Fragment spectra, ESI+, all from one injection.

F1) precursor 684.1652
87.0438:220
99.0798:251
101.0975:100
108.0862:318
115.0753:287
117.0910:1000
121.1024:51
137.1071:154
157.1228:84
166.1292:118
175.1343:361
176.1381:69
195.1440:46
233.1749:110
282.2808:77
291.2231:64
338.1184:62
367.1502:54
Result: Fragments with one fitting formula: 137.1071 C8H13N2+, 121.1024 C9H13+, 101.0975 C6H13O+, 87.0438 C4H7O2+. RT 538 s.

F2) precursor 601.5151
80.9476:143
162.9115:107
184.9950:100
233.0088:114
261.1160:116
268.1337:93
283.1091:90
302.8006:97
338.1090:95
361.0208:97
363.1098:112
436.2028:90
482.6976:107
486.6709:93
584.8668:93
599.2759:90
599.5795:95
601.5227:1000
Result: Tentative composition C37H70NaO4+. This ion alone may not settle the call. RT 468 s.

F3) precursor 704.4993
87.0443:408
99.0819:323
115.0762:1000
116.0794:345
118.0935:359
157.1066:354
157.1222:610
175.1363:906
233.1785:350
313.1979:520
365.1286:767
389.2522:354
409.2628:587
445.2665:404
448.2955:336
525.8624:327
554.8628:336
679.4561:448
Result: Fragments with one fitting formula: 115.0762 C6H11O2+, 87.0443 C4H7O2+. RT 553 s.

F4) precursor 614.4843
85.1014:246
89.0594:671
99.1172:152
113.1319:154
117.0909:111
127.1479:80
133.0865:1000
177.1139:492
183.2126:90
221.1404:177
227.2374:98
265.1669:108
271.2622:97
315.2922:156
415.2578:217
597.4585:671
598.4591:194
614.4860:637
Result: [M+NH4]+ of C31H64O10; a weak lead is CCCCCCCCCCCCCOCCOCCOCCOCCOCCOCCOCCOCCOCCO or something close to it. Likely class: Organooxygen compounds. Estimated probability 0.51. RT 357 s.
Assigned peaks: 85.1014: C6H13+; 89.0594: C4H9O2+; 99.1172: C7H15+; 113.1319: C8H17+; 117.0909: C6H13O2+; 127.1479: C9H19+; 133.0865: C6H13O3+; 221.1404: C10H21O5+; 227.2374: C15H31O+; 265.1669: C12H25O6+; 271.2622: C17H35O2+; 415.2578: C18H39O10+; 597.4585: C31H65O10+; 614.4860: C31H68NO10+ (precursor)
Chance of each structure for C31H64O10 [M+NH4]+: CCCCCCCCCCCCCOCCOCCOCCOCCOCCOCCOCCOCCOCCO: 0.37; CC(C)CCCCCCCCCCOCCOCCOCCOCCOCCOCCOCCOCCOCCO: 0.06; CCCCCCCCCCC(C)COCCOCCOCCOCCOCCOCCOCCOCCOCCO: 0.04; not listed: 0.53

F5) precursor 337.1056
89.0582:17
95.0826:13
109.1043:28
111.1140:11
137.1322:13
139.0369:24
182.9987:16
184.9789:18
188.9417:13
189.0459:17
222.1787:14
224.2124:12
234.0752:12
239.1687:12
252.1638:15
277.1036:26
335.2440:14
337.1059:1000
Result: Tentative composition C18H18NaO5+. RT 375 s.

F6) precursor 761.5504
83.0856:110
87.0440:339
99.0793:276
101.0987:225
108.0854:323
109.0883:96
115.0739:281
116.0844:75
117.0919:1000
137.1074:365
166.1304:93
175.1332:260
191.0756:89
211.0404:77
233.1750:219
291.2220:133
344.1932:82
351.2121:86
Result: Fragments with one fitting formula: 137.1074 C8H13N2+, 117.0919 C6H13O2+, 87.0440 C4H7O2+, 83.0856 C6H11+. RT 592 s.

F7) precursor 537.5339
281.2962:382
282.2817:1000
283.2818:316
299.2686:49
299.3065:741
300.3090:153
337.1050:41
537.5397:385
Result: [M+H]+ of C34H68N2O2; a weak lead is N-[2-(hexadecanoylamino)ethyl]hexadecanamide, CCCCCCCCCCCCCCCC(=O)NCCNC(=O)CCCCCCCCCCCCCCC or something close to it. Likely class: Fatty Acyls. A better scan would help confirm this. Estimated probability 0.63. RT 504 s.
Assigned peaks: 281.2962: C18H37N2+; 282.2817: C18H36NO+; 299.2686: C17H35N2O2+; 299.3065: C18H39N2O+; 537.5397: C34H69N2O2+ (precursor)
Chance of each structure for C34H68N2O2 [M+H]+: N-[2-(hexadecanoylamino)ethyl]hexadecanamide, CCCCCCCCCCCCCCCC(=O)NCCNC(=O)CCCCCCCCCCCCCCC: 0.63; not listed: 0.37

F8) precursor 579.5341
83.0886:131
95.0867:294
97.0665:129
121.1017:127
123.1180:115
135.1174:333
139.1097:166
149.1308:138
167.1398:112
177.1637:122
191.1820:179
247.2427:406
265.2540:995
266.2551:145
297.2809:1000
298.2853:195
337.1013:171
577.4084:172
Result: Tentative composition C37H71O4+. Estimated probability 0.61. RT 489 s.
Assigned peaks: 95.0867: C7H11+; 121.1017: C9H13+; 123.1180: C9H15+; 135.1174: C10H15+; 177.1637: C13H21+; 247.2427: C18H31+; 265.2540: C18H33O+; 297.2809: C19H37O2+

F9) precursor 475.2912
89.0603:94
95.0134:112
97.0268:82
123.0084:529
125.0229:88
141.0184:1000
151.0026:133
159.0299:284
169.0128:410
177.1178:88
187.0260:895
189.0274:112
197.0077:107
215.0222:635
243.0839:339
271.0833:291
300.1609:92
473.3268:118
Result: Likely formula C24H42O9 ([M+H]+, ion C24H43O9+). Estimated probability 0.90. RT 385 s.
Assigned peaks: 89.0603: C4H9O2+; 95.0134: C5H3O2+; 125.0229: C6H5O3+; 141.0184: C6H5O4+; 159.0299: C6H7O5+; 169.0128: C7H5O5+; 197.0077: C8H5O6+
Chance of each structure for C24H42O9 [M+H]+: CCCCOC(=O)CC(C(=O)OCCCC)C(C(=O)OCCCC)C(O)C(=O)OCCCC (in silico): 0.12; not listed: 0.88

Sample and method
Sample origin: Homo sapiens
Acquired on: maXis
Treatment: antibiotic use within <1 week
Material: stool
Extract: 90% EtOH
Clinical group: vaginal birth
Title: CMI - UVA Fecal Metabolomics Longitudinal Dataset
